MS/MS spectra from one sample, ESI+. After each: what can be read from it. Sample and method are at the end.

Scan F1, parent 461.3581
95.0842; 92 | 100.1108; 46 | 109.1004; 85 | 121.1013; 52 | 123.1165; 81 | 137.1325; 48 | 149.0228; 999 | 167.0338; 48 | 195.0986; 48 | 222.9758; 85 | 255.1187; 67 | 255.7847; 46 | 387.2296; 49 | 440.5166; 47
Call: Likely formula C29H48O4 ([M+H]+, ion C29H49O4+). A better scan would help confirm this. Confidence 0.91. tR 4520 s.
Ranked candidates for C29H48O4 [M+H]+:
  1-O-decyl 2-O-undecyl benzene-1,2-dicarboxylate, CCCCCCCCCCCOC(=O)c1ccccc1C(=O)OCCCCCCCCCC: 21%
  2-henicosoxycarbonylbenzoic acid, CCCCCCCCCCCCCCCCCCCCCOC(=O)c1ccccc1C(=O)O: 10%
  none of these: 69%
Peaks:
  109.1004 = C8H13+
  121.1013 = C9H13+
  123.1165 = C9H15+
  137.1325 = C10H17+
  149.0228 = C8H5O3+
  167.0338 = C8H7O4+

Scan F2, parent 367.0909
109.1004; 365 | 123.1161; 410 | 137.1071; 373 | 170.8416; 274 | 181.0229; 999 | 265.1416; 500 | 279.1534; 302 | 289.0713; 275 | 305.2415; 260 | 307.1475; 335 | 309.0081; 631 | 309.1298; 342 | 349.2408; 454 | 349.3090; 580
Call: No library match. Formula: undetermined. By mass alone: 137.1071 C8H13N2+, 123.1161 C9H15+, 109.1004 C8H13+. tR 4553 s.

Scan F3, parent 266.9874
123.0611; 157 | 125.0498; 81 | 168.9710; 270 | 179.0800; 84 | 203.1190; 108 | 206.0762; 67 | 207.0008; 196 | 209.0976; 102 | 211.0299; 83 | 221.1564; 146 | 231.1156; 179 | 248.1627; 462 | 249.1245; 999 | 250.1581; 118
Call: Reads as inorganic or metal-containing ion. A better scan would help confirm this. Confidence 0.78. tR 4566 s.

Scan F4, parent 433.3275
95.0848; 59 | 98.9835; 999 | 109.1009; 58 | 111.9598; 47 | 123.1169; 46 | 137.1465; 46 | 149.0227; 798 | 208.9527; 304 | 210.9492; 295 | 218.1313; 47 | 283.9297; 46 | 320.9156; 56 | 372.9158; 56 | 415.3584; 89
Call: Ion formula probably C27H45O4+. tR 4571 s.

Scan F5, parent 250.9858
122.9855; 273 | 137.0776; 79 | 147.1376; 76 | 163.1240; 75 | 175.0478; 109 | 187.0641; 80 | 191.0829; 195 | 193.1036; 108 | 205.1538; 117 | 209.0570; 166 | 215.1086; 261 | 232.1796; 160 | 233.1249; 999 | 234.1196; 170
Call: Reads as inorganic or metal-containing ion. A better scan would help confirm this. Confidence 0.78. tR 4579 s.

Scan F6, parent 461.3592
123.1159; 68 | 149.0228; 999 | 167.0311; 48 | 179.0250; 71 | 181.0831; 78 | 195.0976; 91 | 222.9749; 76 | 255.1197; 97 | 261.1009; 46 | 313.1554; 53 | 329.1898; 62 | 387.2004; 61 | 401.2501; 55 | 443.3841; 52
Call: Ion formula probably C29H49O4+. Confidence 0.72. tR 4586 s.
Ranked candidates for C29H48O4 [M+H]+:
  1-O-decyl 2-O-undecyl benzene-1,2-dicarboxylate, CCCCCCCCCCCOC(=O)c1ccccc1C(=O)OCCCCCCCCCC: 11%
  2-henicosoxycarbonylbenzoic acid, CCCCCCCCCCCCCCCCCCCCCOC(=O)c1ccccc1C(=O)O: 4%
  none of these: 85%
Peaks:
  123.1159 = C9H15+
  149.0228 = C8H5O3+

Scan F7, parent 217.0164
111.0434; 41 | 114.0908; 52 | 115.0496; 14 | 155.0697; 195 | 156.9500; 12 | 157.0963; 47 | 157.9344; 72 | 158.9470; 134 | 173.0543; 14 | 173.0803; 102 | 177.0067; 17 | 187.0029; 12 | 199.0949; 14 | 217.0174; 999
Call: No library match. Formula: undetermined. tR 4587 s.

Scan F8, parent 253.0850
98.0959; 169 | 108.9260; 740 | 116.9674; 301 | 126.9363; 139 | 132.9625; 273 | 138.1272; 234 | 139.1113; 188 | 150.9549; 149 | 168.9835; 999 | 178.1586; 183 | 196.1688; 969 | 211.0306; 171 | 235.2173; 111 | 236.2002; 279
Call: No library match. Formula: undetermined. By mass alone: 139.1113 C9H15O+, 98.0959 C6H12N+. tR 4600 s.

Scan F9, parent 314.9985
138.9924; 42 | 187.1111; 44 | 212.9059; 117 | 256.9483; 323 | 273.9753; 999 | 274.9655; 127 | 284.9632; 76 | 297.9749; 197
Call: Reads as inorganic or metal-containing ion. Confidence 0.80. tR 4613 s.

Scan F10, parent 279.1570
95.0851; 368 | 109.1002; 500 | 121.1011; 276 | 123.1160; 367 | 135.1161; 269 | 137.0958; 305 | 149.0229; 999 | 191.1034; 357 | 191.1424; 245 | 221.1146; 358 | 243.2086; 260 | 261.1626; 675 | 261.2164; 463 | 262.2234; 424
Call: Composition C16H23O4+; not identified further. tR 4625 s.

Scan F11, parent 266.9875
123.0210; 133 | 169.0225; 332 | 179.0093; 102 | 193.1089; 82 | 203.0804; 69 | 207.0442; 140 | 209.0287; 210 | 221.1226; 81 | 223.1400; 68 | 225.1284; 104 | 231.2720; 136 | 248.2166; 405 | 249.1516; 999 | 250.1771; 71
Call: Reads as inorganic or metal-containing ion. A better scan would help confirm this. Confidence 0.78. tR 4633 s.

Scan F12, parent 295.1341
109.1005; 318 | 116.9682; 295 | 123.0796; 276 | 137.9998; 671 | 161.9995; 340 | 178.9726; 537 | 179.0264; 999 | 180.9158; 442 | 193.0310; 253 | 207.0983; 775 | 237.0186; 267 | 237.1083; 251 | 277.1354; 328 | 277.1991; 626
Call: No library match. Formula: undetermined. By mass alone: 109.1005 C8H13+. tR 4637 s.

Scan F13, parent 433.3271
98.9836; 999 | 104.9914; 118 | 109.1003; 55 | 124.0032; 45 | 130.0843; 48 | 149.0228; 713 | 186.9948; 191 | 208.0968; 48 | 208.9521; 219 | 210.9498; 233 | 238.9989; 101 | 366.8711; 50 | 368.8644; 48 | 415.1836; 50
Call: Ion formula probably C27H45O4+. A better scan would help confirm this. tR 4643 s.

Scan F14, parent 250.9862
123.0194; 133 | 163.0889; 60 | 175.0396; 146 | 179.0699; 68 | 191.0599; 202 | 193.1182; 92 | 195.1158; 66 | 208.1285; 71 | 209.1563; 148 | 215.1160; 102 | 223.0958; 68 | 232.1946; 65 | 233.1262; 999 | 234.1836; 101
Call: Reads as inorganic or metal-containing ion. A better scan would help confirm this. Confidence 0.78. tR 4651 s.

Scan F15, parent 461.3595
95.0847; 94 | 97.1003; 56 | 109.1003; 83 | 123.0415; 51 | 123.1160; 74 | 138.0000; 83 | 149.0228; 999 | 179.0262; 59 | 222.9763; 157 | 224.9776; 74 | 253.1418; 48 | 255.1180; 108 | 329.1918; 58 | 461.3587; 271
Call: Likely formula C29H48O4 ([M+H]+, ion C29H49O4+). Confidence 0.76. tR 4659 s.
Ranked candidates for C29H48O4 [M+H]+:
  1-O-decyl 2-O-undecyl benzene-1,2-dicarboxylate, CCCCCCCCCCCOC(=O)c1ccccc1C(=O)OCCCCCCCCCC: 15%
  1-O-decyl 2-O-(9-methyldecyl) benzene-1,2-dicarboxylate, CCCCCCCCCCOC(=O)c1ccccc1C(=O)OCCCCCCCCC(C)C: 6%
  1-O-hexadecyl 2-O-(3-methylbutyl) benzene-1,2-dicarboxylate, CCCCCCCCCCCCCCCCOC(=O)c1ccccc1C(=O)OCCC(C)C: 4%
  CCCCCCCCCCCCCCOC(=O)c1ccccc1C(=O)OC(C)CCC(C)C: 3%
  2-O-(8-methylnonyl) 1-O-undecyl benzene-1,2-dicarboxylate, CCCCCCCCCCCOC(=O)c1ccccc1C(=O)OCCCCCCCC(C)C: 3%
  none of these: 69%
Peaks:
  95.0847 = C7H11+
  97.1003 = C7H13+
  109.1003 = C8H13+
  123.1160 = C9H15+
  149.0228 = C8H5O3+
  253.1418 = C14H21O4+
  461.3587 = precursor

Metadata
Organism or sample type: Homo sapiens
Acquired on: LTQ Orbitrap Velos
Run details: time: 18 hours; method: lipidomics, positive mode; treatment: icMERS-CoV infection; material: Calu-3 2B4 cells
Title: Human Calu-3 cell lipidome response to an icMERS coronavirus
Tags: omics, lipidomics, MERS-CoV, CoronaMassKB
